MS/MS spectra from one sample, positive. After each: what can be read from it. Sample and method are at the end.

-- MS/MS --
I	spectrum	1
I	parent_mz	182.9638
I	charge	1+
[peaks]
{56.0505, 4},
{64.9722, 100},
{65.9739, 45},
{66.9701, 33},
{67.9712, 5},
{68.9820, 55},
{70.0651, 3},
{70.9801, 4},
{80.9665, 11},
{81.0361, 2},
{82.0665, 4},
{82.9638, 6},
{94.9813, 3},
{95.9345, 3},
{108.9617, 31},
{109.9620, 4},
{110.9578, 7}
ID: Reads as inorganic or metal-containing ion. Estimated probability 0.80. Observed at 0.2 min.

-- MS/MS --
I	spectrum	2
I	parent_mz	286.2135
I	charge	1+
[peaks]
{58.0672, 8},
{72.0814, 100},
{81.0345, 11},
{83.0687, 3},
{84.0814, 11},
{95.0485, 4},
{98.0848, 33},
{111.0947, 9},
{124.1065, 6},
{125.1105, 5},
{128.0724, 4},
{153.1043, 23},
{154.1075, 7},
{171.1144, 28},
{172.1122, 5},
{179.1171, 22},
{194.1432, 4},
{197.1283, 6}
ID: Fragments with one fitting formula: 84.0814 C5H10N+, 81.0345 C5H5O+, 72.0814 C4H10N+. Observed at 0.3 min.

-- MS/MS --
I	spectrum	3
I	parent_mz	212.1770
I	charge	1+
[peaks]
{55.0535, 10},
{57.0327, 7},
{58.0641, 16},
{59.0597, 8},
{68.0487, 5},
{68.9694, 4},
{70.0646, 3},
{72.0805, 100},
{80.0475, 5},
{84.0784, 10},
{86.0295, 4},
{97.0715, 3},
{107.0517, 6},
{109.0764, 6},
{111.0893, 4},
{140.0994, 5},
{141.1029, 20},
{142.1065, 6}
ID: Candidate ion formulas, none certain: C11H22N3O+, score 0.09. Fragments with one fitting formula: 109.0764 C6H9N2+, 72.0805 C4H10N+, 59.0597 C2H7N2+, 57.0327 C3H5O+, 55.0535 C4H7+. Observed at 0.3 min.

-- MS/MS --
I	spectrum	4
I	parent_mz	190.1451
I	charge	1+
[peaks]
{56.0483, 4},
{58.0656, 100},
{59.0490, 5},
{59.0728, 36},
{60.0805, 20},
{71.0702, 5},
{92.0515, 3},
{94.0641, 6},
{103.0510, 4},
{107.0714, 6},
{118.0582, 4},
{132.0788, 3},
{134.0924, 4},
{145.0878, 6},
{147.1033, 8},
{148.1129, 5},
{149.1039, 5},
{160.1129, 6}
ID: Fragments with one fitting formula: 60.0805 C3H10N+, 59.0490 C3H7O+, 58.0656 C3H8N+. Observed at 0.3 min.

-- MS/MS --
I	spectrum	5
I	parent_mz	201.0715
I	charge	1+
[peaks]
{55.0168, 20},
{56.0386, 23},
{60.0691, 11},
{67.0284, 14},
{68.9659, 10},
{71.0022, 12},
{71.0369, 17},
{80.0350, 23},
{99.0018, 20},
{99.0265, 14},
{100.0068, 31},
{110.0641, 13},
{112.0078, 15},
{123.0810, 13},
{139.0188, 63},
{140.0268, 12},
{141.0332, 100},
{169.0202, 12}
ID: No annotation. Observed at 0.4 min.

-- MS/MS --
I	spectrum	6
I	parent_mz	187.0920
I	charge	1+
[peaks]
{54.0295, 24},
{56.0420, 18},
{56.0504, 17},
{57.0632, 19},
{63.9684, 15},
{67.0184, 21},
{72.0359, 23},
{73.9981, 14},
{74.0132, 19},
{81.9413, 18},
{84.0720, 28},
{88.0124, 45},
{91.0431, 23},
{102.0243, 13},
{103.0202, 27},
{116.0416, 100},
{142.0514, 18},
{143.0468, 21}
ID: Fragments with one fitting formula: 56.0504 C3H6N+. Observed at 0.4 min.

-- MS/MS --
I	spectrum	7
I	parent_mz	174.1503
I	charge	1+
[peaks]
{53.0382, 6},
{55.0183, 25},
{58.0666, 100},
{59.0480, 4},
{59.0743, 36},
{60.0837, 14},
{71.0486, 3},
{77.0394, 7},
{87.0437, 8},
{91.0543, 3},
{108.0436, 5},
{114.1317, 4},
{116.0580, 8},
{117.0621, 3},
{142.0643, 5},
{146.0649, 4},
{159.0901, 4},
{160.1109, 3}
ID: Fragments with one fitting formula: 87.0437 C4H7O2+, 58.0666 C3H8N+. Observed at 0.4 min.

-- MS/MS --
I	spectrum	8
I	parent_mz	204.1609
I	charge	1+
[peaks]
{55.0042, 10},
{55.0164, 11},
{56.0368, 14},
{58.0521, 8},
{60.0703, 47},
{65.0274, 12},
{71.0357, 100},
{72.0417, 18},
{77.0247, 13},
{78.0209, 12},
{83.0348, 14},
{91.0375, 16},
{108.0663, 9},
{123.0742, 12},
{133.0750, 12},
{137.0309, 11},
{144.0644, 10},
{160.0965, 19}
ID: Not annotated. Observed at 0.4 min.

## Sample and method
Source given for the study: Marine sponges, algae and tunicates
Study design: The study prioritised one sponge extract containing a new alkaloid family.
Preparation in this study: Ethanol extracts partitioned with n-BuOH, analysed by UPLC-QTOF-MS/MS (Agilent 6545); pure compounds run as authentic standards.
Method: UPLC-QTOF MS/MS, Agilent 6545
Extract: n-BuOH partition of EtOH extract
Material: marine sponge n-BuOH extract
Dataset: Marine Specimens Lab
Repository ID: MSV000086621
